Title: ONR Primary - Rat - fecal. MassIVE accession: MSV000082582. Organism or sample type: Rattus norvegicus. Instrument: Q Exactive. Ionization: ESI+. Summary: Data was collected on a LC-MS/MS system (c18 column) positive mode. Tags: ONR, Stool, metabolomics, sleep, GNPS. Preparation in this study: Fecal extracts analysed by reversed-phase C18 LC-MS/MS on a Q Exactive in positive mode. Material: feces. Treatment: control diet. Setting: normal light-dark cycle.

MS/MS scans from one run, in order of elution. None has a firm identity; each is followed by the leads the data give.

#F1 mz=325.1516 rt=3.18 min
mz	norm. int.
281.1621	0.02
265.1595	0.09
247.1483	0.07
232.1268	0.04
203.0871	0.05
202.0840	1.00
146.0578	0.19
Ion C17H22N2NaO3+, likely [M+Na]+ of C17H22N2O3; structure open. Estimated probability 0.71.
Annotated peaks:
202.0840 C10H13NNaO2+
146.0578 C7H9NNaO+

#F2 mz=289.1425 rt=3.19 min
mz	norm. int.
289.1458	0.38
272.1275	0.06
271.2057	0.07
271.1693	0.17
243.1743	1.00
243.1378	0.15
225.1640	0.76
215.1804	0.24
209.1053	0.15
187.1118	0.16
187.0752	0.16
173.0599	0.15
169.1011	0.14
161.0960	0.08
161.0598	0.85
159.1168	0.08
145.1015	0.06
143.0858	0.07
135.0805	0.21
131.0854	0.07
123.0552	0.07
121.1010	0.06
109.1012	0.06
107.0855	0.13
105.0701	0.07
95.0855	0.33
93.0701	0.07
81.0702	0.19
Best ion formula, uncertain: C17H21O4+. Estimated probability 0.72.
Annotated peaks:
289.1458 C17H21O4+ precursor
243.1378 C16H19O2+ (CH2O2 lost)
187.1118 C13H15O+
187.0752 C12H11O2+
173.0599 C11H9O2+
169.1011 C13H13+
161.0960 C11H13O+
161.0598 C10H9O2+
159.1168 C12H15+
145.1015 C11H13+
143.0858 C11H11+
135.0805 C9H11O+
131.0854 C10H11+
121.1010 C9H13+
109.1012 C8H13+
107.0855 C8H11+
105.0701 C8H9+
95.0855 C7H11+
93.0701 C7H9+
81.0702 C6H9+

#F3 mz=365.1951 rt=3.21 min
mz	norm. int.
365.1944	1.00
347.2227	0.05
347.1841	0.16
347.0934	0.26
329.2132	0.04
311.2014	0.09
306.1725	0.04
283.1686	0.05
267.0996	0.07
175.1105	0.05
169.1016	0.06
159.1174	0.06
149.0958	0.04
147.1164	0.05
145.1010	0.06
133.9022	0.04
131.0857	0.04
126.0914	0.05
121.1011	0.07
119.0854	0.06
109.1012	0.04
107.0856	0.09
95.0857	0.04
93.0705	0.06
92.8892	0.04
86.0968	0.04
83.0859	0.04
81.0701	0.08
Mass differences fit H2O to 347.1841. Low-mass fragments fit 169.1016 C13H13+, 159.1174 C12H15+, 147.1164 C11H15+, 145.1010 C11H13+, 131.0857 C10H11+, 126.0914 C7H12NO+, 121.1011 C9H13+, 119.0854 C9H11+, 109.1012 C8H13+, 107.0856 C8H11+, 95.0857 C7H11+, 93.0705 C7H9+, 86.0968 C5H12N+, 83.0859 C6H11+, 81.0701 C6H9+. Commonly read as 86.0968 (leucine or isoleucine immonium), though other structures fit.

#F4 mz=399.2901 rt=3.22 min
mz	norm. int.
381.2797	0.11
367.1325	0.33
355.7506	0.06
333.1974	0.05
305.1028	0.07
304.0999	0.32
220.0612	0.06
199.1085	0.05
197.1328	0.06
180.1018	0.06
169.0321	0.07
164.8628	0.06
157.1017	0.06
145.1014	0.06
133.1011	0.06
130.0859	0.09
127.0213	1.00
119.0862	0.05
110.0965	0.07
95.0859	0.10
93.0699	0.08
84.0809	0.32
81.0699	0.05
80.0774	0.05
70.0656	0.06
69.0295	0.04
Mass differences fit H2O to 381.2797. Low-mass fragments fit 157.1017 C12H13+, 145.1014 C11H13+, 133.1011 C10H13+, 119.0862 C9H11+, 110.0965 C7H12N+, 95.0859 C7H11+, 93.0699 C7H9+, 84.0809 C5H10N+, 81.0699 C6H9+, 70.0656 C4H8N+. Commonly read as 84.0809 (lysine or pipecolate immonium), though other structures fit.

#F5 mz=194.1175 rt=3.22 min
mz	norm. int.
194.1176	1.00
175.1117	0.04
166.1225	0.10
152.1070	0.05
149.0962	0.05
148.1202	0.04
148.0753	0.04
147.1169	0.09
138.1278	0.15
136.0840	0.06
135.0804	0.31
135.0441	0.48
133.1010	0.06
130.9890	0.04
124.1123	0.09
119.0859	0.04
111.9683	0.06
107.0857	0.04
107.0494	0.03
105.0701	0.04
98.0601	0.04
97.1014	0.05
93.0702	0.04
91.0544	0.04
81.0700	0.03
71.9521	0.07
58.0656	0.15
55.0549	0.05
The ion is C11H16NO2+. This scan alone may not settle the call. Estimated probability 0.97.
Annotated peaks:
194.1176 C11H16NO2+ precursor
166.1225 C10H16NO+ (CO lost)
152.1070 C9H14NO+ (C2H2O lost)
149.0962 C10H13O+ (CH3NO lost)
148.0753 C9H10NO+ (C2H6O lost)
138.1278 C9H16N+ (C2O2 lost)
135.0804 C9H11O+ (C2H5NO lost)
135.0441 C8H7O2+ (C3H9N lost)
133.1010 C10H13+ (CH3NO2 lost)
124.1123 C8H14N+ (C3H2O2 lost)
119.0859 C9H11+ (C2H5NO2 lost)
107.0857 C8H11+ (C3H5NO2 lost)
107.0494 C7H7O+ (C4H9NO lost)
105.0701 C8H9+ (C3H7NO2 lost)
98.0601 C5H8NO+ (C6H8O lost)
97.1014 C7H13+ (C4H3NO2 lost)
93.0702 C7H9+
91.0544 C7H7+
81.0700 C6H9+
58.0656 C3H8N+
55.0549 C4H7+

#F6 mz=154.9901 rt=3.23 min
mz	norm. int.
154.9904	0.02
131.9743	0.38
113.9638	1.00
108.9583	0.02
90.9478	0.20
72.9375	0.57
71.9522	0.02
Reads as inorganic or metal-containing ion. Estimated probability 0.80.

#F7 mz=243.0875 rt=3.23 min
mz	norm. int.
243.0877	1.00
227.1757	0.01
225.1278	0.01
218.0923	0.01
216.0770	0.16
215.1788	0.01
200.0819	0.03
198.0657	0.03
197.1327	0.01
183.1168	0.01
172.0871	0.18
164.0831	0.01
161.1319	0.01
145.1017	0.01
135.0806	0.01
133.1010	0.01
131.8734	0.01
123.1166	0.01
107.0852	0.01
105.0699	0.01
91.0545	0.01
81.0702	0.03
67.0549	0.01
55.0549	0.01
[M+H]+ of C12H10N4O2, probably lumichrome, Cc1cc2nc3[nH]c(=O)[nH]c(=O)c3nc2cc1C. Class: Pteridines and derivatives. Estimated probability 0.90.
Annotated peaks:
243.0877 C12H11N4O2+ precursor
216.0770 C11H10N3O2+ (HCN lost)
200.0819 C11H10N3O+ (HNCO lost)
198.0657 C11H8N3O+ (CH3NO lost)
172.0871 C10H10N3+ (C2HNO2 lost)
105.0699 C8H9+
91.0545 C7H7+
Structure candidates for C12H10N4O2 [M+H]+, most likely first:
90% lumichrome, Cc1cc2nc3[nH]c(=O)[nH]c(=O)c3nc2cc1C
10% other

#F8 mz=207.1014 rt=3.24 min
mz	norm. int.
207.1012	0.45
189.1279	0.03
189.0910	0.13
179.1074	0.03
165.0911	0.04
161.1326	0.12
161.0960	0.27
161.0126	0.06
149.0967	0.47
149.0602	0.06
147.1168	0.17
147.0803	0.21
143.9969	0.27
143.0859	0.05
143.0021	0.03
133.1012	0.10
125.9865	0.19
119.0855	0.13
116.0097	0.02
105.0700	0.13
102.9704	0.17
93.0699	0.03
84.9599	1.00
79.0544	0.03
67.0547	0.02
Reads as calcium adduct ion (CaC6H19N2O3+). Estimated probability 0.75.

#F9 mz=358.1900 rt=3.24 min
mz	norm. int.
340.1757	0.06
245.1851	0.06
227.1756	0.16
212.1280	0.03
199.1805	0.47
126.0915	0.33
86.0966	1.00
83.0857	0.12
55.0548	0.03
Low-mass fragments fit 126.0915 C7H12NO+, 86.0966 C5H12N+, 83.0857 C6H11+. Commonly read as 86.0966 (leucine or isoleucine immonium), though other structures fit.

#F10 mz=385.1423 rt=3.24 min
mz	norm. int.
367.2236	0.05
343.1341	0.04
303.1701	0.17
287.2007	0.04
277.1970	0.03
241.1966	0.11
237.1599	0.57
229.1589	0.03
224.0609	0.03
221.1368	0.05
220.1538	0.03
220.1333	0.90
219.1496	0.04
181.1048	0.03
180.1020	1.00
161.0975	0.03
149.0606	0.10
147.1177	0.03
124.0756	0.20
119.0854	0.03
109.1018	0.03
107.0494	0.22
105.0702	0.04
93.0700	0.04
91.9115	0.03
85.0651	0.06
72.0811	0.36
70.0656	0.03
Best ion formula, uncertain: C17H25N2O6S+. This scan alone may not settle the call. Estimated probability 0.83.
Annotated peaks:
303.1701 C17H23N2O3+ (H2O3S lost)
237.1599 C13H21N2O2+
220.1333 C13H18NO2+
219.1496 C13H19N2O+
180.1020 C10H14NO2+
149.0606 C9H9O2+
124.0756 C7H10NO+
107.0494 C7H7O+
93.0700 C7H9+
85.0651 C5H9O+
72.0811 C4H10N+

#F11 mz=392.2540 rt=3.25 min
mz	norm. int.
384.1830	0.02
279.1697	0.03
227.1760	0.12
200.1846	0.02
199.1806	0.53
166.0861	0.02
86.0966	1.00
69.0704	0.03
[M+H]+ of C21H33N3O4; a weak lead is Leu-Leu-Phe, CC(C)CC(N)C(=O)NC(CC(C)C)C(=O)NC(Cc1ccccc1)C(=O)O or something close to it. Class: Polypeptides. Estimated probability 0.52.
Annotated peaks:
227.1760 C12H23N2O2+
199.1806 C11H23N2O+
86.0966 C5H12N+
Structure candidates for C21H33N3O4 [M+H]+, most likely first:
21% Leu-Leu-Phe, CC(C)CC(N)C(=O)NC(CC(C)C)C(=O)NC(Cc1ccccc1)C(=O)O
5% Ile-Leu-Phe, CCC(C)C(N)C(=O)NC(CC(C)C)C(=O)NC(Cc1ccccc1)C(=O)O
5% Leu-Ile-Phe, CCC(C)C(NC(=O)C(N)CC(C)C)C(=O)NC(Cc1ccccc1)C(=O)O
4% Ile-Ile-Phe, CCC(C)C(N)C(=O)NC(C(=O)NC(Cc1ccccc1)C(=O)O)C(C)CC
65% other

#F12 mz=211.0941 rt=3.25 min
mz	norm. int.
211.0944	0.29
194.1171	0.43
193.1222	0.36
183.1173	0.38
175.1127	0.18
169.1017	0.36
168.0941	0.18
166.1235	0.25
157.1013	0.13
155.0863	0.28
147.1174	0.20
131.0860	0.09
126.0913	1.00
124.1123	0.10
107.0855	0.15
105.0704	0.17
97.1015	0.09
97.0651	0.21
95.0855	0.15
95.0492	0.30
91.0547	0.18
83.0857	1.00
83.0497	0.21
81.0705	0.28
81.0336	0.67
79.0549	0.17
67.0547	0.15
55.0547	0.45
[M+Na]+ of C9H16O4; a weak lead is Azelaic acid, O=C(O)CCCCCCCC(=O)O or something close to it. Estimated probability 0.59.
Annotated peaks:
211.0944 C9H16NaO4+ precursor
107.0855 C8H11+
105.0704 C8H9+
97.1015 C7H13+
97.0651 C6H9O+
95.0855 C7H11+
95.0492 C6H7O+
91.0547 C7H7+
83.0857 C6H11+
83.0497 C5H7O+
81.0705 C6H9+
81.0336 C5H5O+
79.0549 C6H7+
67.0547 C5H7+
55.0547 C4H7+
Structure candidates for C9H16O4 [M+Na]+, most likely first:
27% Azelaic acid, O=C(O)CCCCCCCC(=O)O
5% Suberic acid monomethyl ester, COC(=O)CCCCCCC(=O)O
68% other

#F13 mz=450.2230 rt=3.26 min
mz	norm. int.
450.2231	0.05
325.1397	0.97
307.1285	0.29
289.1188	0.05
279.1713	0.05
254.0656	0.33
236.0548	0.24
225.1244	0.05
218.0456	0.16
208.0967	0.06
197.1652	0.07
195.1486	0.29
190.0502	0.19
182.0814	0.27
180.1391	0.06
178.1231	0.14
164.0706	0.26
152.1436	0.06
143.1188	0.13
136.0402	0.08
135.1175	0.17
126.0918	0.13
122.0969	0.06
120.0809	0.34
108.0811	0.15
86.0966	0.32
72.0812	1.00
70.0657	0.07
Ion C22H32N3O7+, likely [M+H]+ of C22H31N3O7; structure open. Estimated probability 0.76.
Annotated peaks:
450.2231 C22H32N3O7+ precursor
325.1397 C15H21N2O6+
307.1285 C15H19N2O5+
289.1188 C15H17N2O4+
279.1713 C15H23N2O3+
254.0656 C11H12NO6+
236.0548 C11H10NO5+
225.1244 C11H17N2O3+
218.0456 C11H8NO4+
208.0967 C11H14NO3+
197.1652 C11H21N2O+
195.1486 C11H19N2O+
190.0502 C10H8NO3+
182.0814 C9H12NO3+
180.1391 C11H18NO+
178.1231 C11H16NO+
164.0706 C9H10NO2+
152.1436 C10H18N+
143.1188 C7H15N2O+
136.0402 C7H6NO2+
135.1175 C10H15+
126.0918 C7H12NO+
122.0969 C8H12N+
120.0809 C8H10N+
108.0811 C7H10N+
86.0966 C5H12N+
72.0812 C4H10N+
70.0657 C4H8N+

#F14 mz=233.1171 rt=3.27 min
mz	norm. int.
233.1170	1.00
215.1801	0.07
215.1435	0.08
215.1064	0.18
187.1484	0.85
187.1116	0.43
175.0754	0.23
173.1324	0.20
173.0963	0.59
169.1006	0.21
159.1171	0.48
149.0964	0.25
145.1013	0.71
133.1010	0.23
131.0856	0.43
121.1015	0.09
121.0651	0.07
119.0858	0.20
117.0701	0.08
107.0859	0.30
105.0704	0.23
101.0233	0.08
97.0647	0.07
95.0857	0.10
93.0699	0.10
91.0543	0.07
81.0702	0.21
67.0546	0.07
The ion is C14H17O3+. Estimated probability 0.99.
Annotated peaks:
233.1170 C14H17O3+ precursor
215.1064 C14H15O2+ (H2O lost)
187.1116 C13H15O+ (CH2O2 lost)
175.0754 C11H11O2+ (C3H6O lost)
173.0963 C12H13O+ (C2H4O2 lost)
169.1006 C13H13+ (CH2O2 + H2O lost)
159.1171 C12H15+ (C2H2O3 lost)
149.0964 C10H13O+ (C4H4O2 lost)
145.1013 C11H13+ (C3H4O3 lost)
133.1010 C10H13+
131.0856 C10H11+
121.1015 C9H13+
121.0651 C8H9O+
119.0858 C9H11+
117.0701 C9H9+
107.0859 C8H11+
105.0704 C8H9+
101.0233 C4H5O3+
97.0647 C6H9O+
95.0857 C7H11+
93.0699 C7H9+
91.0543 C7H7+
81.0702 C6H9+
67.0546 C5H7+

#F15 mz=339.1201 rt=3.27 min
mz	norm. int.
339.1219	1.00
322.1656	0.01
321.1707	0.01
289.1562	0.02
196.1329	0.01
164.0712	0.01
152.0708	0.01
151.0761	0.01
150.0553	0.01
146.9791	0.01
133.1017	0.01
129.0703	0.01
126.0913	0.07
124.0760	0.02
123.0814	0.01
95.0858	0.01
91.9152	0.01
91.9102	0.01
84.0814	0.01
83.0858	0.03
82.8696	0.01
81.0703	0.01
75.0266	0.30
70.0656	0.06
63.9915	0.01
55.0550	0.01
Low-mass fragments fit 126.0913 C7H12NO+, 83.0858 C6H11+, 70.0656 C4H8N+. Commonly read as 70.0656 (proline immonium), though other structures fit. Candidate ion formulas, none certain: C16H23N2O2S2+, score 0.09.

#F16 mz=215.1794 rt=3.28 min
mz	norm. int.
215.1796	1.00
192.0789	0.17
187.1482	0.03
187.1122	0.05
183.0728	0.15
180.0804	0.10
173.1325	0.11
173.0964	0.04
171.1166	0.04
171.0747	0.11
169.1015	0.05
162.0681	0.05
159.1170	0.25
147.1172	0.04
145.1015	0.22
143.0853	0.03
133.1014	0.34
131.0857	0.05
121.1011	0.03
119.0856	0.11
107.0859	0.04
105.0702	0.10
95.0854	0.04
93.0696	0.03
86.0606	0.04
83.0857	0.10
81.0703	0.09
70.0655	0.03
Mass differences fit C3H6 to 173.1325, C4H8 to 159.1170, C5H8 to 147.1172. Low-mass fragments fit 173.1325 C13H17+, 171.1166 C13H15+, 159.1170 C12H15+, 147.1172 C11H15+, 145.1015 C11H13+, 143.0853 C11H11+, 133.1014 C10H13+, 131.0857 C10H11+, 121.1011 C9H13+, 119.0856 C9H11+, 107.0859 C8H11+, 105.0702 C8H9+, 95.0854 C7H11+, 93.0696 C7H9+, 83.0857 C6H11+, 81.0703 C6H9+.

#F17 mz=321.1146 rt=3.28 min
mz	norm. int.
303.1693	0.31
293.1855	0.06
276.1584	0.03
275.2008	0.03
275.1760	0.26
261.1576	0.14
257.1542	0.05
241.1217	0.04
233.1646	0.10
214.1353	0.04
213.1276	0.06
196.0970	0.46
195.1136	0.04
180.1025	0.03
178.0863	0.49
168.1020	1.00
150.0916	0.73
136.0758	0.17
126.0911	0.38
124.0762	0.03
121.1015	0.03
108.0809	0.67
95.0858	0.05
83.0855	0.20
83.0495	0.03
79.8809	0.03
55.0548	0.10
Low-mass fragments fit 108.0809 C7H10N+, 83.0855 C6H11+, 55.0548 C4H7+.

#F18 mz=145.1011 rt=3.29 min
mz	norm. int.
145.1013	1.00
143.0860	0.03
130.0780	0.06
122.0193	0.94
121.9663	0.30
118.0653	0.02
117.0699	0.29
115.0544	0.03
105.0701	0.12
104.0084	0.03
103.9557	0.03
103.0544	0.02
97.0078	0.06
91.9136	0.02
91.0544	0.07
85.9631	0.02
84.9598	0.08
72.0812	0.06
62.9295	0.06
The ion is C11H13+.

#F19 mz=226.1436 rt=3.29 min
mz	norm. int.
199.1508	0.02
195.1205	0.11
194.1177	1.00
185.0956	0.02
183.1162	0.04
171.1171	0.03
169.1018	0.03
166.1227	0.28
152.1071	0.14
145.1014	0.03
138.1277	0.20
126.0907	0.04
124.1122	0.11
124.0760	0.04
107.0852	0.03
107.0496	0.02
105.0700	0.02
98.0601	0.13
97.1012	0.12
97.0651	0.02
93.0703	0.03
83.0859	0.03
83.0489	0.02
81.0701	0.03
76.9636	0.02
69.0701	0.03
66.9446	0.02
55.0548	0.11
Ion C12H20NO3+, likely [M+H]+ of C12H19NO3; structure open. Estimated probability 0.87.
Annotated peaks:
194.1177 C11H16NO2+ (CH4O lost)
166.1227 C10H16NO+ (C2H4O2 lost)
152.1071 C9H14NO+ (C3H6O2 lost)
138.1277 C9H16N+ (C3H4O3 lost)
124.1122 C8H14N+
98.0601 C5H8NO+
97.1012 C7H13+
55.0548 C4H7+
